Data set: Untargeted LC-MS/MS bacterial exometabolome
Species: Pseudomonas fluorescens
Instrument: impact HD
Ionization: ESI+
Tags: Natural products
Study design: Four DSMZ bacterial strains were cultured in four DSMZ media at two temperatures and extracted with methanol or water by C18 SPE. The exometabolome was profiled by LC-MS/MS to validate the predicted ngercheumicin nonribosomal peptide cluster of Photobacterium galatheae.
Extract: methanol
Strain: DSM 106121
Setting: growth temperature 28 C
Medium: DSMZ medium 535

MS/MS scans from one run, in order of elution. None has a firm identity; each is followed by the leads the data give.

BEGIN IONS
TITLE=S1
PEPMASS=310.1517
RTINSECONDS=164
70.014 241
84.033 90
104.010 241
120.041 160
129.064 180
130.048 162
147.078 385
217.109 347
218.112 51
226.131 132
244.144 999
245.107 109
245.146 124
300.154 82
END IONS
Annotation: Unassigned.

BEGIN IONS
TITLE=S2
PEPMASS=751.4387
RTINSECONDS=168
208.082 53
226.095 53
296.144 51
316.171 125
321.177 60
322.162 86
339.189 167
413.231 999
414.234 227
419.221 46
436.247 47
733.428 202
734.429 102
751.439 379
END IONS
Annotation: Ranked ion formulas (unconfirmed): C39H63N2O12+ 0.10. Mass differences fit H2O to 733.428.

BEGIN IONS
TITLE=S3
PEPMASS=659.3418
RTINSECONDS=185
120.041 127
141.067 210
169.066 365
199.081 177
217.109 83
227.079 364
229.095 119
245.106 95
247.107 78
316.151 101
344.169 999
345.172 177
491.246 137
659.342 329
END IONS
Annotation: Ranked ion formulas (unconfirmed): C31H51N2O13+ 0.50. Assuming C31H51N2O13+: main product ions: 344.169 C16H26NO7+, 247.107 C13H15N2O3+, 245.106 C17H13N2+, 217.109 C10H17O5+, 199.081 C6H15O7+, 169.066 C12H9O+, 141.067 C6H9N2O2+.

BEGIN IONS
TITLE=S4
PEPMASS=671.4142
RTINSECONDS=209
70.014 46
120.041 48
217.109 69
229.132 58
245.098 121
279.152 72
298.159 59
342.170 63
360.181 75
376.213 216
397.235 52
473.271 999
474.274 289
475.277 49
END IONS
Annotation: Best ion formula, uncertain: C35H55N6O7+. This spectrum alone may not be enough to confirm it. Estimated probability 0.62.
Peaks:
  473.271 C20H37N6O7+

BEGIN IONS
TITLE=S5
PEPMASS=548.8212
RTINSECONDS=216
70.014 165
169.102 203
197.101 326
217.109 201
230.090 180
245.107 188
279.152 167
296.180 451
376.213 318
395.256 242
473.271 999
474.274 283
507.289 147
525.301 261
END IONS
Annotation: Fragments with one fitting formula: 169.102 C13H13+.

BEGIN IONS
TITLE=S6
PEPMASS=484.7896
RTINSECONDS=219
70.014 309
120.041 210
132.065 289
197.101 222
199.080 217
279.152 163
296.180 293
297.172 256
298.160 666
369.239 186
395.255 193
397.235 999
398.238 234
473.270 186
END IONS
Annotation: Fragments with one fitting formula: 132.065 C5H10NO3+.

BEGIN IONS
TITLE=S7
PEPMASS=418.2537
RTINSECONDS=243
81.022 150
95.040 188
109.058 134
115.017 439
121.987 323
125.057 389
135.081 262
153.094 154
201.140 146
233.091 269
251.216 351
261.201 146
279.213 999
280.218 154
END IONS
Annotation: Unknown.

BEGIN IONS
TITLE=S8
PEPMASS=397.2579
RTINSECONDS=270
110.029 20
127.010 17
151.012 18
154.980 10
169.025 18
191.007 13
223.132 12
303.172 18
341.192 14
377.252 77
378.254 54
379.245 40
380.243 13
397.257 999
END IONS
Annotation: Mass differences fit H2O to 379.245, HF to 377.252, C4H8 to 341.192.

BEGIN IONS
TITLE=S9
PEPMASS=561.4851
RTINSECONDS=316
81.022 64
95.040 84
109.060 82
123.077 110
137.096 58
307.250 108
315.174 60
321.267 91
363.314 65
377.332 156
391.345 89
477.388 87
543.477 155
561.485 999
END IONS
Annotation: Ranked ion formulas (unconfirmed): C31H65N2O6+ 0.25.

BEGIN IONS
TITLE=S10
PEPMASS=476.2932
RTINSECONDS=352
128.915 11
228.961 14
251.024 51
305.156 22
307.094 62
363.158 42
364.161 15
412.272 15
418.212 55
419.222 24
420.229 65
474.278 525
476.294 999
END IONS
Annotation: Ranked ion formulas (unconfirmed): C29H38N3O3+ 0.18. Mass differences fit C4H8 to 420.229.

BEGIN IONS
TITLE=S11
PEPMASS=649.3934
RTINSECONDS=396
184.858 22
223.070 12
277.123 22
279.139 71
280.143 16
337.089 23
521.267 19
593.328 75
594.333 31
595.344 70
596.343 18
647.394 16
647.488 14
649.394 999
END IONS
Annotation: Mass differences fit C4H8 to 593.328.

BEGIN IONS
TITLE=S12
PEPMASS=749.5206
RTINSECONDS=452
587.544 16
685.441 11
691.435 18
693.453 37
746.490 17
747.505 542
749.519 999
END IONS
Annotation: Ranked ion formulas (unconfirmed): C41H74NaO10+ 0.16.
